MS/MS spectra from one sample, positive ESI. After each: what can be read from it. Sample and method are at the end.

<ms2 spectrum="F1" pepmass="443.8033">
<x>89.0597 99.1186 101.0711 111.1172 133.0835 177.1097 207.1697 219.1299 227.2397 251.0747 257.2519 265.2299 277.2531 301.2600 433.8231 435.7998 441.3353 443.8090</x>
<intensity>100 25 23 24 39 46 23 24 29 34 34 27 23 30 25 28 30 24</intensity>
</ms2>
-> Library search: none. No formula scored well. Fragments with one fitting formula: 111.1172 C8H15+, 101.0711 C4H9N2O+, 99.1186 C7H15+, 89.0597 C4H9O2+. Often a marker: 89.0597 (polyethylene glycol unit); isomers are possible. Eluted at 391 s.

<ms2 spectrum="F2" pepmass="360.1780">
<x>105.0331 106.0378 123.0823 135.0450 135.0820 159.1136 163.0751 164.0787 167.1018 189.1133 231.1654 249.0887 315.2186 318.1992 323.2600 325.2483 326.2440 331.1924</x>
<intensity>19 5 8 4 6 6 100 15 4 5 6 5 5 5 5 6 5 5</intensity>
<ann>"C7H5O+" "" "C8H11O+" "C8H7O2+" "C9H11O+" "" "C10H11O2+ (C10H15NO3 lost)" "" "" "C9H17O4+ (C11H9NO lost)" "" "C17H13O2+ (C3H13NO3 lost)" "" "" "" "" "" ""</ann>
</ms2>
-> Best ion formula, uncertain: C20H26NO5+. Estimated probability 0.61. Eluted at 357 s.

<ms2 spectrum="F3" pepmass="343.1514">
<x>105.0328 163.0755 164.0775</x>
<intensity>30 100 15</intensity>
<ann>"C7H5O+" "C10H11O2+ (C10H12O3 lost)" ""</ann>
</ms2>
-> Tentatively Di(propylene glycol) dibenzoate, CC(COCC(C)OC(=O)c1ccccc1)OC(=O)c1ccccc1 (C20H22O5, [M+H]+). A better scan would help confirm this. Estimated probability 0.50. Eluted at 362 s.
Candidates for C20H22O5 [M+H]+, with the chance of each: Di(propylene glycol) dibenzoate, CC(COCC(C)OC(=O)c1ccccc1)OC(=O)c1ccccc1: 0.50; 2-(2-benzoyloxypropoxy)propyl benzoate, CC(COC(=O)c1ccccc1)OCC(C)OC(=O)c1ccccc1: 0.08; 3-(3-benzoyloxypropoxy)propyl benzoate, O=C(OCCCOCCCOC(=O)c1ccccc1)c1ccccc1: 0.06; 3-(2-benzoyloxypropoxy)propyl benzoate, CC(COCCCOC(=O)c1ccccc1)OC(=O)c1ccccc1: 0.03; not listed: 0.33

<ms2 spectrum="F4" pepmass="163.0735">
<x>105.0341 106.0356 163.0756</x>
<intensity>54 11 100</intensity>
<ann>"C7H5O+ (C3H6O lost)" "" "precursor"</ann>
</ms2>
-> Composition C10H11O2+; not identified further. A better scan would help confirm this. Estimated probability 0.94. Eluted at 355 s.
Candidates for C10H10O2 [M+H]+, with the chance of each: Benzoylacetone, CC(=O)CC(=O)c1ccccc1: 0.33; Allyl benzoate, C=CCOC(=O)c1ccccc1: 0.14; not listed: 0.53

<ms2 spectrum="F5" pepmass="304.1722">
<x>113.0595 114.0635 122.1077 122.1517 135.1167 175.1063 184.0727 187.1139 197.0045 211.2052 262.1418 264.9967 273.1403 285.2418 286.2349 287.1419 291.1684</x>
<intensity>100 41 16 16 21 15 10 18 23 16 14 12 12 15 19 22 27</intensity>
<ann>"C6H9O2+ (C8H17NO4 lost)" "" "" "" "C10H15+ (C4H11NO6 lost)" "" "" "C13H15O+ (CH11NO5 lost)" "" "" "" "" "" "" "" "" ""</ann>
</ms2>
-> Best ion formula, uncertain: C14H26NO6+. A better scan would help confirm this. Estimated probability 0.66. Eluted at 368 s.

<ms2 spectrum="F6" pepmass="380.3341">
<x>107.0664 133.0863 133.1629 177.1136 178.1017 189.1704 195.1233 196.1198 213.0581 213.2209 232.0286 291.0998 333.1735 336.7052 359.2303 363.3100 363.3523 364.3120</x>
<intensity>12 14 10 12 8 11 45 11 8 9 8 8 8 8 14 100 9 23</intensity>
<ann>"" "" "" "" "" "" "C8H19O5+ (C12H27N lost)" "C7H18NO5+ (C13H28 lost)" "" "" "" "" "" "" "" "C20H43O5+ (NH3 lost)" "" ""</ann>
</ms2>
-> [M+NH4]+ of C20H42O5; probably 3,6,9,12-Tetraoxatetracosan-1-ol, CCCCCCCCCCCCOCCOCCOCCOCCO or a near isomer. Estimated probability 0.79. Eluted at 402 s.
Candidates for C20H42O5 [M+NH4]+, with the chance of each: 3,6,9,12-Tetraoxatetracosan-1-ol, CCCCCCCCCCCCOCCOCCOCCOCCO: 0.79; not listed: 0.21

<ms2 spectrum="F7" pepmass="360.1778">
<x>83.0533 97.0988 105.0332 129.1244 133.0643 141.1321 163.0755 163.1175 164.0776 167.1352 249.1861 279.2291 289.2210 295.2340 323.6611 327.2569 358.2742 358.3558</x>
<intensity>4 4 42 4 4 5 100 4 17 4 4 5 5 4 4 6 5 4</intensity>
<ann>"" "" "C7H5O+" "" "" "" "C10H11O2+ (C10H15NO3 lost)" "" "" "" "" "" "" "" "" "" "" ""</ann>
</ms2>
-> Best ion formula, uncertain: C20H26NO5+. Estimated probability 0.61. Eluted at 354 s.

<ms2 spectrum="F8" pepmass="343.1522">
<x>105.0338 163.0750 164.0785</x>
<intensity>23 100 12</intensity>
<ann>"C7H5O+" "C10H11O2+ (C10H12O3 lost)" ""</ann>
</ms2>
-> Tentatively Di(propylene glycol) dibenzoate, CC(COCC(C)OC(=O)c1ccccc1)OC(=O)c1ccccc1 (C20H22O5, [M+H]+). Estimated probability 0.61. Eluted at 366 s.
Candidates for C20H22O5 [M+H]+, with the chance of each: Di(propylene glycol) dibenzoate, CC(COCC(C)OC(=O)c1ccccc1)OC(=O)c1ccccc1: 0.61; 2-(2-benzoyloxypropoxy)propyl benzoate, CC(COC(=O)c1ccccc1)OCC(C)OC(=O)c1ccccc1: 0.11; 3-(3-benzoyloxypropoxy)propyl benzoate, O=C(OCCCOCCCOC(=O)c1ccccc1)c1ccccc1: 0.10; 2-(1-benzoyloxypropan-2-yloxy)propyl benzoate, CC(COC(=O)c1ccccc1)OC(C)COC(=O)c1ccccc1: 0.09; not listed: 0.09

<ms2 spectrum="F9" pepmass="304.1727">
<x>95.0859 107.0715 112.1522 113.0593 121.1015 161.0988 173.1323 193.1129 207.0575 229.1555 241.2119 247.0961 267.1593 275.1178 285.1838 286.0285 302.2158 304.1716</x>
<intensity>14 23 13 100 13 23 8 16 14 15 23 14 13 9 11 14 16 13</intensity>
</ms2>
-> Best ion formula, uncertain: C14H26NO6+. A better scan would help confirm this. Eluted at 370 s.

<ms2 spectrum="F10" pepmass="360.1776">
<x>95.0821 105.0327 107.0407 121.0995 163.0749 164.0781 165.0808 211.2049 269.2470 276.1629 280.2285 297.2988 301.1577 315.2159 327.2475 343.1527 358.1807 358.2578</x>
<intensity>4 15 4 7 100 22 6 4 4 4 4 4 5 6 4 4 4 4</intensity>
<ann>"" "C7H5O+" "" "C9H13+" "C10H11O2+ (C10H15NO3 lost)" "" "" "" "" "" "" "" "" "" "" "" "" ""</ann>
</ms2>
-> Best ion formula, uncertain: C20H26NO5+. Estimated probability 0.59. Eluted at 356 s.

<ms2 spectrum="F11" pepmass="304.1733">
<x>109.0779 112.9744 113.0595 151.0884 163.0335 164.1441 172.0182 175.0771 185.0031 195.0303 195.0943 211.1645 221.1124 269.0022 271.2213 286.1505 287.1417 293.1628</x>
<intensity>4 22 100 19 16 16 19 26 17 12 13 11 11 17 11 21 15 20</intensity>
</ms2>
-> Best ion formula, uncertain: C14H26NO6+. A better scan would help confirm this. Some main peaks are unassigned, so the spectrum may be mixed. Eluted at 370 s.

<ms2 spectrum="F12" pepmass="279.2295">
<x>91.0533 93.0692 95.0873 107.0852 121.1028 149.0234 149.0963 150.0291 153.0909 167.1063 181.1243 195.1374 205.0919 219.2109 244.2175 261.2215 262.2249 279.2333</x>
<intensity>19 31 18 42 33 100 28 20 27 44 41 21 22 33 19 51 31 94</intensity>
<ann>"C7H7+ (C11H24O2 lost)" "C7H9+ (C11H22O2 lost)" "C7H11+ (C11H20O2 lost)" "C8H11+ (C10H20O2 lost)" "C9H13+ (C9H18O2 lost)" "" "C10H13O+ (C8H18O lost)" "" "C9H13O2+ (C9H18 lost)" "C10H15O2+ (C8H16 lost)" "C11H17O2+ (C7H14 lost)" "C12H19O2+ (C6H12 lost)" "" "C16H27+ (C2H4O2 lost)" "" "C18H29O+ (H2O lost)" "" "precursor"</ann>
</ms2>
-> Composition C18H31O2+; not identified further. Likely class: Fatty Acyls. Estimated probability 1.00. Eluted at 379 s.

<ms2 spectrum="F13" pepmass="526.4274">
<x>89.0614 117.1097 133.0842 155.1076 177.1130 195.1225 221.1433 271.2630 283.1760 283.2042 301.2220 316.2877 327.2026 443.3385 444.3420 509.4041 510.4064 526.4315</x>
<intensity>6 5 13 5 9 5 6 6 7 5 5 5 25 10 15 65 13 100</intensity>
<ann>"" "" "" "C9H15O2+" "" "C8H19O5+" "" "C17H35O2+" "C12H27O7+" "C20H27O+" "" "" "C14H31O8+ (C13H29N lost)" "" "" "C27H57O8+ (NH3 lost)" "" "precursor"</ann>
</ms2>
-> Likely formula C27H56O8 ([M+NH4]+, ion C27H60NO8+). A better scan would help confirm this. Estimated probability 0.82. Eluted at 405 s.
Candidates for C27H56O8 [M+NH4]+, with the chance of each: CCCCCCCCCCCCCOCCOCCOCCOCCOCCOCCOCCO: 0.18; CC(C)CCCCCCCCCCOCCOCCOCCOCCOCCOCCOCCO: 0.13; not listed: 0.69

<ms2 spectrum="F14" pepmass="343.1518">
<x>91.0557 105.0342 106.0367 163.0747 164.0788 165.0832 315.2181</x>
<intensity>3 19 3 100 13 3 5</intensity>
<ann>"" "C7H5O+" "" "C10H11O2+ (C10H12O3 lost)" "" "" ""</ann>
</ms2>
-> Tentatively Di(propylene glycol) dibenzoate, CC(COCC(C)OC(=O)c1ccccc1)OC(=O)c1ccccc1 (C20H22O5, [M+H]+). Likely class: Benzene and substituted derivatives. Estimated probability 0.59. Eluted at 356 s.
Candidates for C20H22O5 [M+H]+, with the chance of each: Di(propylene glycol) dibenzoate, CC(COCC(C)OC(=O)c1ccccc1)OC(=O)c1ccccc1: 0.59; 2-(2-benzoyloxypropoxy)propyl benzoate, CC(COC(=O)c1ccccc1)OCC(C)OC(=O)c1ccccc1: 0.11; 3-(3-benzoyloxypropoxy)propyl benzoate, O=C(OCCCOCCCOC(=O)c1ccccc1)c1ccccc1: 0.10; 2-(1-benzoyloxypropan-2-yloxy)propyl benzoate, CC(COC(=O)c1ccccc1)OC(C)COC(=O)c1ccccc1: 0.09; not listed: 0.11

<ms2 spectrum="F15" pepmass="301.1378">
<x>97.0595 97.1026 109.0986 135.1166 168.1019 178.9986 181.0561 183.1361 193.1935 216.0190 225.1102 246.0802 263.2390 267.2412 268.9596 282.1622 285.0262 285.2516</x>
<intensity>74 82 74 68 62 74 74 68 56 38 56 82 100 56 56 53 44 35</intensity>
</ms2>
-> Best ion formula, uncertain: C16H22NaO4+. A better scan would help confirm this. Eluted at 375 s.

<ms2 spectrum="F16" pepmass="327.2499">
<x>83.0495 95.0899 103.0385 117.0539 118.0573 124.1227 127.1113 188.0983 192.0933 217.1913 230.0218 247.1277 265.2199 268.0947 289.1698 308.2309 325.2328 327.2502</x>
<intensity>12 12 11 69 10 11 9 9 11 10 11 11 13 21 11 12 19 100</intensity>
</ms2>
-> Best ion formula, uncertain: C19H35O4+. A better scan would help confirm this. Eluted at 356 s.

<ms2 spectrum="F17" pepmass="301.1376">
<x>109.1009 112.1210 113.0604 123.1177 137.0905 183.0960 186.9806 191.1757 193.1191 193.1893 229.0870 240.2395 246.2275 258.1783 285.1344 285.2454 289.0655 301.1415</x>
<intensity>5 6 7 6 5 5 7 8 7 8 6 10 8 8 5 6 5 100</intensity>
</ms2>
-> Best ion formula, uncertain: C16H22NaO4+. A better scan would help confirm this. Eluted at 376 s.

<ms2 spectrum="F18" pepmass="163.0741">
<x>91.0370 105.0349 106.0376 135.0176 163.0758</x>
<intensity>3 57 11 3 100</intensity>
<ann>"" "C7H5O+ (C3H6O lost)" "" "" "precursor"</ann>
</ms2>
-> Composition C10H11O2+; not identified further. A better scan would help confirm this. Estimated probability 0.93. Eluted at 364 s.
Candidates for C10H10O2 [M+H]+, with the chance of each: Benzoylacetone, CC(=O)CC(=O)c1ccccc1: 0.33; Allyl benzoate, C=CCOC(=O)c1ccccc1: 0.14; not listed: 0.53

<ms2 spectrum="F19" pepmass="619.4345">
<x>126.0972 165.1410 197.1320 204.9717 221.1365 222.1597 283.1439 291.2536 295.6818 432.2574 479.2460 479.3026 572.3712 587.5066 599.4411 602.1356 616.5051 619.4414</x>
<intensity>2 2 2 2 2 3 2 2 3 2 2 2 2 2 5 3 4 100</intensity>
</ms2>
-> Best ion formula, uncertain: C31H64NaO10+. Another ion of the same compound would help confirm this. Eluted at 406 s.

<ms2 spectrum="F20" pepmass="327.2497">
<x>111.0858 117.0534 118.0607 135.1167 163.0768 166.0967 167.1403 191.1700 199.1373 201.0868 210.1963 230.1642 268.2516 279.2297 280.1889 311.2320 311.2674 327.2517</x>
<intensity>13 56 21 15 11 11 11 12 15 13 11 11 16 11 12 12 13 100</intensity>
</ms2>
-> Best ion formula, uncertain: C19H35O4+. A better scan would help confirm this. Eluted at 354 s.

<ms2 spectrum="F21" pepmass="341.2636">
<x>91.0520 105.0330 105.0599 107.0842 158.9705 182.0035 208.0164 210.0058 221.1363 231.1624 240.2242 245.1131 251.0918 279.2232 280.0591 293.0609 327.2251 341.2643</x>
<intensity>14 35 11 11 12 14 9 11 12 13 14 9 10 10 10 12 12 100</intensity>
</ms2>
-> Best ion formula, uncertain: C18H38NaO4+. Another ion of the same compound would help confirm this. Eluted at 395 s.

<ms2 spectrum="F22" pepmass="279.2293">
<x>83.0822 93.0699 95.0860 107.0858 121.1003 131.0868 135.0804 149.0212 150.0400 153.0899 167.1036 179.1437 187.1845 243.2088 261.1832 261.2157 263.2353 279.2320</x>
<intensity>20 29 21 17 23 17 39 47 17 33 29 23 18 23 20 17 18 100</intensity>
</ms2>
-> Best ion formula, uncertain: C18H31O2+. Eluted at 380 s.

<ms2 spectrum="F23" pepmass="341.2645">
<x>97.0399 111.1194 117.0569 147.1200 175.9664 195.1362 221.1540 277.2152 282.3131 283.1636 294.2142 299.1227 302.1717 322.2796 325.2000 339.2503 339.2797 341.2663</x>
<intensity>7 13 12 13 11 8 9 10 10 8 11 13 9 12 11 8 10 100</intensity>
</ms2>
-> Best ion formula, uncertain: C18H38NaO4+. Another ion of the same compound would help confirm this. Eluted at 393 s.

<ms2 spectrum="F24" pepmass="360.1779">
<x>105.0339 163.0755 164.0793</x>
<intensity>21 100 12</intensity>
<ann>"C7H5O+" "C10H11O2+ (C10H15NO3 lost)" ""</ann>
</ms2>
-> Tentatively Di(propylene glycol) dibenzoate, CC(COCC(C)OC(=O)c1ccccc1)OC(=O)c1ccccc1 (C20H22O5, [M+NH4]+). Estimated probability 0.63. Eluted at 364 s.
Candidates for C20H22O5 [M+NH4]+, with the chance of each: Di(propylene glycol) dibenzoate, CC(COCC(C)OC(=O)c1ccccc1)OC(=O)c1ccccc1: 0.63; 2-(2-benzoyloxypropoxy)propyl benzoate, CC(COC(=O)c1ccccc1)OCC(C)OC(=O)c1ccccc1: 0.14; 2-(1-benzoyloxypropan-2-yloxy)propyl benzoate, CC(COC(=O)c1ccccc1)OC(C)COC(=O)c1ccccc1: 0.06; 3-(3-benzoyloxypropoxy)propyl benzoate, O=C(OCCCOCCCOC(=O)c1ccccc1)c1ccccc1: 0.04; not listed: 0.13

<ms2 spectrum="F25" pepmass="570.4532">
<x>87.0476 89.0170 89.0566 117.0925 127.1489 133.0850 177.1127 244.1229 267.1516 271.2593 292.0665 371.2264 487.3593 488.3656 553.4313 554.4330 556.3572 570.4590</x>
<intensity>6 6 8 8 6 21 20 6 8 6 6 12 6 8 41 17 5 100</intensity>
<ann>"" "" "" "C6H13O2+" "C9H19+" "C6H13O3+" "C8H17O4+" "" "" "" "" "C16H35O9+ (C13H29N lost)" "" "" "C29H61O9+ (NH3 lost)" "" "" "precursor"</ann>
</ms2>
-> Composition C29H64NO9+; not identified further. A better scan would help confirm this. Estimated probability 0.93. Eluted at 404 s.

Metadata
Source: Homo sapiens
Mass spectrometer: maXis
Study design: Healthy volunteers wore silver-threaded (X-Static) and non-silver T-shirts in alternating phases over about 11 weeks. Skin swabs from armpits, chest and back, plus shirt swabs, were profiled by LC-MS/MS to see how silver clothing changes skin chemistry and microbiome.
Clinical group: healthy
Material: skin swab, lower back
Method: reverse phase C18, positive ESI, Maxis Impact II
Time: Week 3
Data set: Lululemon clothes study
